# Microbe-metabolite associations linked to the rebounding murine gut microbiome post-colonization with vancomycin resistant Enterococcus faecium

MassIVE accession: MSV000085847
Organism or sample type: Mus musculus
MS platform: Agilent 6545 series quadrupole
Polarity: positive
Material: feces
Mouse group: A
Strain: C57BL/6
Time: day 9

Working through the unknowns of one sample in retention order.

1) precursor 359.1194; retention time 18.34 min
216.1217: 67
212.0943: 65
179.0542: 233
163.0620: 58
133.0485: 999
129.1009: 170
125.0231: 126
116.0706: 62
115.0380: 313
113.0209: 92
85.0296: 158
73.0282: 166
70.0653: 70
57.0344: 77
Losses from the precursor: C6H12O6 to 179.0542. Fragments with one fitting formula: 125.0231 C6H5O3+, 116.0706 C5H10NO2+, 73.0282 C3H5O2+, 70.0653 C4H8N+.

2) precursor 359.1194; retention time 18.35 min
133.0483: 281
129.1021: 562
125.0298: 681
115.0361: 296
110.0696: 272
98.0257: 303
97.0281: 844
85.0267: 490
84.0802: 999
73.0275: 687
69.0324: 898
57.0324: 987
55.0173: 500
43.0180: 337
Fragments with one fitting formula: 129.1021 C6H13N2O+, 97.0281 C5H5O2+, 84.0802 C5H10N+, 55.0173 C3H3O+, 43.0180 C2H3O+.

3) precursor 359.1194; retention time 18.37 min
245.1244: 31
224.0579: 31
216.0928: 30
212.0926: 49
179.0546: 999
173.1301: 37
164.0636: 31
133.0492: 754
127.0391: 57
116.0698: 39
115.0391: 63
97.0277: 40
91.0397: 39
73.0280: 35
[M+H]+ of C12H22O12; probably Lactobionic acid, O=C(O)C(O)C(O)C(OC1OC(CO)C(O)C(O)C1O)C(O)CO or a near isomer.
Structure candidates for C12H22O12 [M+H]+, most likely first: 48% Lactobionic acid, O=C(O)C(O)C(O)C(OC1OC(CO)C(O)C(O)C1O)C(O)CO; 3% melibionic acid, O=C(O)C(O)C(O)C(O)C(O)COC1OC(CO)C(O)C(O)C1O; 49% something else
Peaks: m/z 179.0546 C6H11O6+; m/z 133.0492 C5H9O4+; m/z 127.0391 C6H7O3+; m/z 115.0391 C5H7O3+; m/z 97.0277 C5H5O2+

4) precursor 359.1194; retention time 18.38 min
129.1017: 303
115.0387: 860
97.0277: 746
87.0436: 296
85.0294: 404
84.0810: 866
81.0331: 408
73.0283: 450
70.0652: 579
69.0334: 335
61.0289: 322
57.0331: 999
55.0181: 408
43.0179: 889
Fragments with one fitting formula: 129.1017 C6H13N2O+, 115.0387 C5H7O3+, 97.0277 C5H5O2+, 87.0436 C4H7O2+, 84.0810 C5H10N+, 81.0331 C5H5O+, 73.0283 C3H5O2+, 70.0652 C4H8N+, 69.0334 C4H5O+, 57.0331 C3H5O+, 55.0181 C3H3O+, 43.0179 C2H3O+.

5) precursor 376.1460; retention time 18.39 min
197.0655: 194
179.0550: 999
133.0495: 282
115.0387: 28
[M+NH4]+ of C12H22O12; a weak lead is Lactobionic acid, O=C(O)C(O)C(O)C(OC1OC(CO)C(O)C(O)C1O)C(O)CO or something close to it.
Structure candidates for C12H22O12 [M+NH4]+, most likely first: 66% Lactobionic acid, O=C(O)C(O)C(O)C(OC1OC(CO)C(O)C(O)C1O)C(O)CO; 4% O=C(O)C(O)C(OC1OC(CO)C(O)C(O)C1O)C(O)C(O)CO (in silico); 30% something else
Peaks: m/z 197.0655 C6H13O7+; m/z 179.0550 C6H11O6+; m/z 133.0495 C5H9O4+

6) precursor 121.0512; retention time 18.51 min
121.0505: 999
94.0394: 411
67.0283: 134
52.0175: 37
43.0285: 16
[M+H]+ of C5H4N4, probably Purine, c1ncc2nc[nH]c2n1.
Structure candidates for C5H4N4 [M+H]+, most likely first: 86% Purine, c1ncc2nc[nH]c2n1; 14% something else
Peaks: m/z 121.0505 precursor; m/z 94.0394 C4H4N3+; m/z 67.0283 C3H3N2+; m/z 52.0175 C3H2N+

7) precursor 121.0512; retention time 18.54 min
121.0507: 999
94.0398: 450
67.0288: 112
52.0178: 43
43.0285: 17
[M+H]+ of C5H4N4, probably Purine, c1ncc2nc[nH]c2n1.
Structure candidates for C5H4N4 [M+H]+, most likely first: 86% Purine, c1ncc2nc[nH]c2n1; 14% something else
Peaks: m/z 121.0507 precursor; m/z 94.0398 C4H4N3+; m/z 67.0288 C3H3N2+; m/z 52.0178 C3H2N+

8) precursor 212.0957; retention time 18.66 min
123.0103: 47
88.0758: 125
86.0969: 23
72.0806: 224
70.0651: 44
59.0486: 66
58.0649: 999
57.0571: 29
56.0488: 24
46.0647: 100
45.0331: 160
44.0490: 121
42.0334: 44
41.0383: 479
[M]+ of C7H18NO4S, probably C[N+](C)(CCO)CCCS(=O)(=O)[O-]. Class: Organic sulfonic acids and derivatives.
Structure candidates for C7H17NO4S [M]+, most likely first: 81% C[N+](C)(CCO)CCCS(=O)(=O)[O-]; 19% something else
Peaks: m/z 123.0103 C3H7O3S+; m/z 88.0758 C4H10NO+; m/z 72.0806 C4H10N+; m/z 70.0651 C4H8N+; m/z 59.0486 C3H7O+; m/z 58.0649 C3H8N+ dimethyliminium; m/z 46.0647 C2H8N+; m/z 45.0331 C2H5O+; m/z 44.0490 C2H6N+; m/z 42.0334 C2H4N+; m/z 41.0383 C3H5+

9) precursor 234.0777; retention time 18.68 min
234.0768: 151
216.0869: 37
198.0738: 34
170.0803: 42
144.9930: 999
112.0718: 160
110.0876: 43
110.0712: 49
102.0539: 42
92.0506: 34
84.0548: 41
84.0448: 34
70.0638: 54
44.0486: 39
Tentatively C[N+](C)(CCO)CCCS(=O)(=O)[O-] (C7H17NO4S, [M+Na]+). A better scan would help confirm this.
Structure candidates for C7H17NO4S [M+Na]+, most likely first: 64% C[N+](C)(CCO)CCCS(=O)(=O)[O-]; 36% something else
Peaks: m/z 234.0768 precursor; m/z 144.9930 C3H6NaO3S+; m/z 102.0539 C4H8NO2+

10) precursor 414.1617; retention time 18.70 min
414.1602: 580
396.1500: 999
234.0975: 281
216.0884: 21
Likely formula C15H27NO12 ([M+H]+, ion C15H28NO12+). A better scan would help confirm this.
Peaks: m/z 414.1602 precursor; m/z 396.1500 C15H26NO11+; m/z 234.0975 C9H16NO6+

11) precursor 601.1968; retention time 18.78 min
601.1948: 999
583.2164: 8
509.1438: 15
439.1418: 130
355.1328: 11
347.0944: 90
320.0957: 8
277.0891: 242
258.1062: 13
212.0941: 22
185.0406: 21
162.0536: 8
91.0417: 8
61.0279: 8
[M+Na]+ of C21H38O18; a weak lead is OCC(O)COC1OC(CO)C(O)C(OC2OC(CO)C(OC3OC(CO)C(O)C(O)C3O)C(O)C2O)C1O or something close to it. Class: Glycerolipids.
Peaks: m/z 601.1948 precursor; m/z 439.1418 C15H28NaO13+; m/z 347.0944 C12H20NaO10+; m/z 277.0891 C9H18NaO8+

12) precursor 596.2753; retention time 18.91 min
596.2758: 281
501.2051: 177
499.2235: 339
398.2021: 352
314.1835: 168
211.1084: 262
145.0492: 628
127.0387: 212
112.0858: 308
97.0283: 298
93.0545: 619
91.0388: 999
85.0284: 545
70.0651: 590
Fragments with one fitting formula: 145.0492 C6H9O4+, 127.0387 C6H7O3+, 97.0283 C5H5O2+, 93.0545 C3H9O3+, 91.0388 C3H7O3+, 85.0284 C4H5O2+, 70.0651 C4H8N+.

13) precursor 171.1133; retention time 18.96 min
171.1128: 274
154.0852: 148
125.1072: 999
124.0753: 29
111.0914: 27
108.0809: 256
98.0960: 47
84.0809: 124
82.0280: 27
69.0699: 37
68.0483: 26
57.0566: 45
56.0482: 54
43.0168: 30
Likely formula C8H14N2O2 ([M+H]+, ion C8H15N2O2+).
Peaks: m/z 171.1128 precursor; m/z 154.0852 C8H12NO2+; m/z 125.1072 C7H13N2+; m/z 108.0809 C7H10N+; m/z 98.0960 C6H12N+; m/z 84.0809 C5H10N+

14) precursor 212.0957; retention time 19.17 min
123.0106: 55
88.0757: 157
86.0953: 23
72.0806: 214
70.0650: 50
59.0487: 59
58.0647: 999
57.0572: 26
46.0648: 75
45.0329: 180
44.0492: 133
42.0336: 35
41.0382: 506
[M]+ of C7H18NO4S, probably C[N+](C)(CCO)CCCS(=O)(=O)[O-]. Class: Organic sulfonic acids and derivatives.
Structure candidates for C7H17NO4S [M]+, most likely first: 81% C[N+](C)(CCO)CCCS(=O)(=O)[O-]; 19% something else
Peaks: m/z 123.0106 C3H7O3S+; m/z 88.0757 C4H10NO+; m/z 72.0806 C4H10N+; m/z 70.0650 C4H8N+; m/z 59.0487 C3H7O+; m/z 58.0647 C3H8N+ dimethyliminium; m/z 46.0648 C2H8N+; m/z 45.0329 C2H5O+; m/z 44.0492 C2H6N+; m/z 41.0382 C3H5+

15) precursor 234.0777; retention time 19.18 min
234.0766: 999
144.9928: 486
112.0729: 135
Likely formula C7H17NO4S ([M+Na]+, ion C7H17NNaO4S+).
Structure candidates for C7H17NO4S [M+Na]+, most likely first: 51% C[N+](C)(CCO)CCCS(=O)(=O)[O-]; 49% something else
Peaks: m/z 234.0766 precursor; m/z 144.9928 C3H6NaO3S+; m/z 112.0729 C4H11NNaO+
